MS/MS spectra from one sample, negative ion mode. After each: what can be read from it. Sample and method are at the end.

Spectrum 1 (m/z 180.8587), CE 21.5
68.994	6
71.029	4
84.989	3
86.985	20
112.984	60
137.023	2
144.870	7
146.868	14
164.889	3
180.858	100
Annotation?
Reads as inorganic or metal-containing ion. The spectrum may be mixed. Observed at 1839 s.

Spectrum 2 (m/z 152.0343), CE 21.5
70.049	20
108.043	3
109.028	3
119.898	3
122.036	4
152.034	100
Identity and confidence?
Mass differences fit HNCO to 109.028, CO2 to 108.043. No formula scored well. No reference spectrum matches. Observed at 1840 s.

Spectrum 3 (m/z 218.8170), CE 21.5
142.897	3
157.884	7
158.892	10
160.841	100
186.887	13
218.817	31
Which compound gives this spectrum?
Reads as inorganic or metal-containing ion. Observed at 1839 s.

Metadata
Species: Solanum lycopersicum
Mass spectrometer: Thermo Q Exactive Plus Orbitrap
This injection: strain: Moneymaker; material: roots; method: C30 reversed phase, negative mode; treatment: control (no waterlogging); extract: isopropanol/chloroform/methanol lipid extraction; chromatography: Reversed phase; Thermo Accucore C30 (150 x 2.1mm,2.6um)
Study: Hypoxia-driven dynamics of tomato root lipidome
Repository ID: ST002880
